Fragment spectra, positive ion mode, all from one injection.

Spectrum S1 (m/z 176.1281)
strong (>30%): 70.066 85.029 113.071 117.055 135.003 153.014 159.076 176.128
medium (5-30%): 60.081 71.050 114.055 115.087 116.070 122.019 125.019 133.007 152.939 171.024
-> Composition C8H18NO3+; not identified further. It comes off at 0.4 min.

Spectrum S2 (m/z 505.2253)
strong (>30%): 60.045 [C2H6NO+] 69.937 72.081 [C4H10N+] 84.045 [C4H6NO+] 87.056 [C3H7N2O+] 115.051 [C4H7N2O2+] 118.086 [C5H12NO2+] 126.055 [C6H8NO2+] 129.102 [C6H13N2O+] 175.108 [C7H15N2O3+] 189.087 [C7H13N2O4+] 217.082 [C8H13N2O5+] 271.140 289.150 [C11H21N4O5+] 505.225 [precursor]
medium (5-30%): 102.055 [C4H8NO2+] 154.050 [C7H8NO3+] 331.125 [C12H19N4O7+]
-> Ion C19H33N6O10+, likely [M+H]+ of C19H32N6O10; structure open. Class: Polypeptides. (p = 0.89). It comes off at 0.6 min.
Chance of each structure for C19H32N6O10 [M+H]+: CC(C)C(NC(=O)CNC(=O)CNC(=O)CNC(=O)C(CCC(=O)O)NC(=O)C(N)CO)C(=O)O (in silico): 19%; none of these: 81%

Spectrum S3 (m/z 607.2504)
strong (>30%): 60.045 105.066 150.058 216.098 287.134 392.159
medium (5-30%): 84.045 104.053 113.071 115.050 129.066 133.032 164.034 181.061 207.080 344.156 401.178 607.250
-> By mass alone: 129.066 C5H9N2O2+, 115.050 C4H7N2O2+, 113.071 C5H9N2O+, 105.066 C3H9N2O2+, 84.045 C4H6NO+, 60.045 C2H6NO+. It comes off at 0.6 min.

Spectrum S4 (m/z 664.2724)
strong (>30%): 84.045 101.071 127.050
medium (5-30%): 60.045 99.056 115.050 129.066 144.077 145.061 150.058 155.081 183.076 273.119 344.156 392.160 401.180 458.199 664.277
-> By mass alone: 145.061 C5H9N2O3+, 144.077 C5H10N3O2+, 129.066 C5H9N2O2+, 127.050 C5H7N2O2+, 115.050 C4H7N2O2+, 101.071 C4H9N2O+, 99.056 C4H7N2O+, 84.045 C4H6NO+, 60.045 C2H6NO+. It comes off at 0.6 min.

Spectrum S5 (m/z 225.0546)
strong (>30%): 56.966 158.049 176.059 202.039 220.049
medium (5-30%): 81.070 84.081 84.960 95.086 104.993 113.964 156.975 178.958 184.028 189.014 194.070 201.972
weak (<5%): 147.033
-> By mass alone: 84.081 C5H10N+, 81.070 C6H9+. It comes off at 0.7 min.

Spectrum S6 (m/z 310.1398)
strong (>30%): 120.081 [C8H10N+] 177.102 [C10H13N2O+]
medium (5-30%): 205.097 [C11H13N2O2+] 292.127
weak (<5%): 60.045 103.054 106.050 132.081 166.087 235.108 264.122
-> Ion C14H20N3O5+, likely [M+H]+ of C14H19N3O5; structure open. (p = 1.00). It comes off at 0.8 min.
Chance of each structure for C14H19N3O5 [M+H]+: Gly-Phe-Ser, NCC(=O)NC(Cc1ccccc1)C(=O)NC(CO)C(=O)O: 30%; Phe-Gly-Ser, NC(Cc1ccccc1)C(=O)NCC(=O)NC(CO)C(=O)O: 5%; none of these: 65%

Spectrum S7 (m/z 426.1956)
strong (>30%): 313.111 [C10H18N4NaO6+] 426.195 [precursor]
medium (5-30%): 123.053 [C4H8N2NaO+] 151.048 [C5H8N2NaO2+] 185.053 [C5H10N2NaO4+] 268.090 283.101 [C9H16N4NaO5+] 296.085 [C10H15N3NaO6+]
weak (<5%): 152.032 [C5H7NNaO3+] 155.043 169.058 [C5H10N2NaO3+] 238.081 266.075 267.107 [C9H16N4NaO4+] 295.101
-> Ion C16H29N5NaO7+, likely [M+Na]+ of C16H29N5O7; structure open. Another ion of the same compound would help confirm this. (p = 0.85). It comes off at 0.8 min.

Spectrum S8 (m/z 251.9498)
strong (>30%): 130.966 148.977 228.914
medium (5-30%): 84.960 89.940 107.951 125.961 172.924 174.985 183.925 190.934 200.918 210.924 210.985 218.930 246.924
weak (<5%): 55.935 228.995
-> Likely inorganic or metal-containing ion. (p = 0.80). It comes off at 1.9 min.

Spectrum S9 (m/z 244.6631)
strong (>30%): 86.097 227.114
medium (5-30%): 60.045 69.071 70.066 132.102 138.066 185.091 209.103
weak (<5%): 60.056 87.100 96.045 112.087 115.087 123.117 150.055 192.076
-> Not annotated. It comes off at 2.3 min.

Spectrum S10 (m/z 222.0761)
strong (>30%): 119.049 [C8H7O+] 147.044 [C9H7O2+ loss of C2H5NO2]
medium (5-30%): 58.066 [C3H8N+] 91.055 [C7H7+] 135.044 [C8H7O2+ loss of C3H5NO2] 178.123
weak (<5%): 107.049 118.041 163.039 163.075 174.985 175.985
-> [M+H]+ of C11H11NO4; best candidate, uncertain: 2-[[(E)-3-(4-hydroxyphenyl)prop-2-enoyl]amino]acetic acid, O=C(O)CNC(=O)C=Cc1ccc(O)cc1. (p = 0.68). It comes off at 2.7 min.
Chance of each structure for C11H11NO4 [M+H]+: 2-[[(E)-3-(4-hydroxyphenyl)prop-2-enoyl]amino]acetic acid, O=C(O)CNC(=O)C=Cc1ccc(O)cc1: 68%; none of these: 32%

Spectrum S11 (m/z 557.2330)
strong (>30%): 339.127 410.164 [C15H25N5NaO7+] 557.232 [precursor]
medium (5-30%): 212.064 242.074 309.116 364.158 380.154 [C14H23N5NaO6+]
weak (<5%): 70.066 [C4H8N+] 195.074 [C7H12N2NaO3+] 196.070 209.090 [C8H14N2NaO3+] 252.096 266.110 [C7H16N5O6+] 321.117 323.132 334.148 392.154
-> Ion C24H34N6NaO8+, likely [M+Na]+ of C24H34N6O8; structure open. Another ion of the same compound would help confirm this. (p = 0.85). It comes off at 2.9 min.

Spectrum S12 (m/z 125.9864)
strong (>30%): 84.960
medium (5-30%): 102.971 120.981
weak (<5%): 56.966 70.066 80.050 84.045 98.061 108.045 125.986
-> Likely calcium adduct ion: CaC3H4NO2+. (p = 0.65). It comes off at 3.2 min.

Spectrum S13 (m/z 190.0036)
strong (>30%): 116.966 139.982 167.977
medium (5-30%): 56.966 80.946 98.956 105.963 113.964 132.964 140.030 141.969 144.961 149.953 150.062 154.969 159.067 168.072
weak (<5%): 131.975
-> Likely inorganic or metal-containing ion. (p = 0.80). It comes off at 3.3 min.

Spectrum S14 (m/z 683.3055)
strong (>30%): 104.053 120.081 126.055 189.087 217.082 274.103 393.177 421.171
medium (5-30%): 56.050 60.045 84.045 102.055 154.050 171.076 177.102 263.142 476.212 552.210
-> By mass alone: 171.076 C7H11N2O3+, 120.081 C8H10N+, 102.055 C4H8NO2+, 84.045 C4H6NO+, 60.045 C2H6NO+, 56.050 C3H6N+. It comes off at 3.9 min.

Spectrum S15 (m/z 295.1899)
strong (>30%): 295.190 [precursor]
medium (5-30%): 55.019 [C3H3O+] 70.975 265.143 [C15H21O4+ loss of C2H6]
weak (<5%): 55.913 87.044 [C4H7O2+] 101.060 [C5H9O2+] 115.039 [C5H7O3+] 131.955 156.912 232.767 250.888 280.166
-> Tentative composition C17H27O4+. (p = 0.66). It comes off at 4.3 min.

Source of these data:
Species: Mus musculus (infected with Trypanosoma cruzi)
Mass spectrometer: Q Exactive
Study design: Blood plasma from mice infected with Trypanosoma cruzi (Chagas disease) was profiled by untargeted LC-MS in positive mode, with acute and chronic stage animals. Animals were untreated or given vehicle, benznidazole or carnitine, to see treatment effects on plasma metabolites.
Material: blood plasma
Method: polar C18, positive mode, Q Exactive
Health: acute Chagas disease
Latitude and longitude as deposited: 35.19 N, 97.44 W
Treatment: carnitine
Extract: methanol (100%)
Dataset: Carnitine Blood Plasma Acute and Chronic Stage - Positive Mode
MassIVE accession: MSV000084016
